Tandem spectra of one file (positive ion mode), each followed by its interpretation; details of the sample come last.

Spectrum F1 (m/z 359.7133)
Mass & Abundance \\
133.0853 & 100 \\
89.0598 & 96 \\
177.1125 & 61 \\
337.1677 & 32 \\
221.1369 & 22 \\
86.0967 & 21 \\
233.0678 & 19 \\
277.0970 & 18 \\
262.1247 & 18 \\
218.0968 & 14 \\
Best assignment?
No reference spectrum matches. No confident formula. Small ions: 133.0853 C6H13O3+, 89.0598 C4H9O2+, 86.0967 C5H12N+. Often a marker: 133.0853 (polyethylene glycol unit), 89.0598 (polyethylene glycol unit), 86.0967 (leucine or isoleucine immonium); isomers are possible. tR 3.6 min.

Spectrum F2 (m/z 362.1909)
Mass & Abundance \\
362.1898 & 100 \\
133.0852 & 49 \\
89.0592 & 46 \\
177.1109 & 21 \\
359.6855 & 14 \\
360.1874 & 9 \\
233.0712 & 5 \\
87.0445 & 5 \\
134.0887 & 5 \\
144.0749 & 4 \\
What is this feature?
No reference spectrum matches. No confident formula. Small ions: 133.0852 C6H13O3+, 89.0592 C4H9O2+. Often a marker: 133.0852 (polyethylene glycol unit), 89.0592 (polyethylene glycol unit); isomers are possible. tR 3.6 min.

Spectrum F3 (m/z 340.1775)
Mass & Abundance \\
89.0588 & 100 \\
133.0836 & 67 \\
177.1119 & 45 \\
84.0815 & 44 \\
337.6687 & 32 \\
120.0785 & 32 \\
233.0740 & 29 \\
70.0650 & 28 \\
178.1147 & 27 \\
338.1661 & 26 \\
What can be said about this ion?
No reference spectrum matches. No confident formula. Small ions: 89.0588 C4H9O2+, 70.0650 C4H8N+. Often a marker: 89.0588 (polyethylene glycol unit), 70.0650 (proline immonium); isomers are possible. tR 3.5 min.

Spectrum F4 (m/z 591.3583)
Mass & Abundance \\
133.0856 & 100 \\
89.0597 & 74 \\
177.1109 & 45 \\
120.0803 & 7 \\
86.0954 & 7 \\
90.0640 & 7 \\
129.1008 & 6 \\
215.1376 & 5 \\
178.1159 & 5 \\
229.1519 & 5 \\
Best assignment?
Likely HO-PEG13-OH, OCCOCCOCCOCCOCCOCCOCCOCCOCCOCCOCCOCCOCCO (C26H54O14, [M+H]+). Class: Organooxygen compounds. tR 3.4 min.
Assigned peaks: 177.1109 = C8H17O4+ from *CCOCCOCCOCCO | 133.0856 = C6H13O3+ from *CCOCCOCCO | 89.0597 = C4H9O2+ from *CCOCCO
Chance of each structure for C26H54O14 [M+H]+: HO-PEG13-OH, OCCOCCOCCOCCOCCOCCOCCOCCOCCOCCOCCOCCOCCO (0.81) | something else (0.19)

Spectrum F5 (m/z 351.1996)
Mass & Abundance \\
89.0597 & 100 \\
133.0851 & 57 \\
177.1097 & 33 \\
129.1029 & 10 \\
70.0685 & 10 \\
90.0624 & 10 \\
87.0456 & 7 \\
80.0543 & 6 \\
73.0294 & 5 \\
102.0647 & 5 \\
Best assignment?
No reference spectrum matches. No confident formula. Small ions: 133.0851 C6H13O3+, 89.0597 C4H9O2+. Often a marker: 133.0851 (polyethylene glycol unit), 89.0597 (polyethylene glycol unit); isomers are possible. tR 3.6 min.

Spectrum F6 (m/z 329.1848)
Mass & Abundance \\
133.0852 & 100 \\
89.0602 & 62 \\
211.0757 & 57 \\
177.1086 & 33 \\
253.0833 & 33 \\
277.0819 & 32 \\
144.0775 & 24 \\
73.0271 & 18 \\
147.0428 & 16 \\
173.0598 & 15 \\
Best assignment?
C19H25N2O3+; most likely C19H24N2O3 as [M+H]+. No structure assigned. A better scan would help confirm this. tR 3.5 min.
Assigned peaks: 173.0598 = C11H9O2+ loss of C8H16N2O | 147.0428 = C9H7O2+ loss of C10H18N2O
Chance of each structure for C19H24N2O3 [M+H]+: COc1ccc(OCC(=O)NCCc2ccc(N(C)C)cc2)cc1 (0.09) | COc1ccccc1OCC(=O)NCCc1ccc(N(C)C)cc1 (0.03) | something else (0.88)

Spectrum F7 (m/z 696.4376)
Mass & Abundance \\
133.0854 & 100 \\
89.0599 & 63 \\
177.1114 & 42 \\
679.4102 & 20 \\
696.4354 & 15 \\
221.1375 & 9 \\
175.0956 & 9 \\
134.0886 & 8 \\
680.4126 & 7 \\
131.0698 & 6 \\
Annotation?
Likely HO-PEG15-OH, OCCOCCOCCOCCOCCOCCOCCOCCOCCOCCOCCOCCOCCOCCOCCO (C30H62O16, [M+NH4]+). Class: Organooxygen compounds. tR 3.6 min.
Assigned peaks: 696.4354 = C30H66NO16+ (precursor) | 679.4102 = C30H63O16+ loss of NH3 | 221.1375 = C10H21O5+ from *CCOCCOCCOCCOCCO | 177.1114 = C8H17O4+ from *CCOCCOCCOCCO | 175.0956 = C8H15O4+ | 133.0854 = C6H13O3+ from *CCOCCOCCO | 131.0698 = C6H11O3+ | 89.0599 = C4H9O2+ from *CCOCCO
Chance of each structure for C30H62O16 [M+NH4]+: HO-PEG15-OH, OCCOCCOCCOCCOCCOCCOCCOCCOCCOCCOCCOCCOCCOCCOCCO (0.76) | something else (0.24)

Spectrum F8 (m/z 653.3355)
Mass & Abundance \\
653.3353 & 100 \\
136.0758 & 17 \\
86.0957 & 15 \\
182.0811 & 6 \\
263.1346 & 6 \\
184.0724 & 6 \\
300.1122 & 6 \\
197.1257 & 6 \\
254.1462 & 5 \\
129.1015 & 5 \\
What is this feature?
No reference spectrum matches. No confident formula. Small ions: 136.0758 C8H10NO+, 129.1015 C6H13N2O+, 86.0957 C5H12N+. Often a marker: 136.0758 (tyrosine immonium); isomers are possible. tR 3.4 min.

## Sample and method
Sample origin: Homo sapiens
Acquired on: maXis
Study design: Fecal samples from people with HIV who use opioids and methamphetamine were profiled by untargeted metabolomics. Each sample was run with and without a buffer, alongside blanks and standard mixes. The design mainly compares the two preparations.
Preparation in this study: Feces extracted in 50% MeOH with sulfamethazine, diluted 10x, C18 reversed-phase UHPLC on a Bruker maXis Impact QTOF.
Sample: material: feces; extract: 50% methanol; method: C18 RP-UHPLC, Bruker maXis Impact; treatment: with buffer; clinical group: HIV infection with opioid and methamphetamine addiction
Dataset: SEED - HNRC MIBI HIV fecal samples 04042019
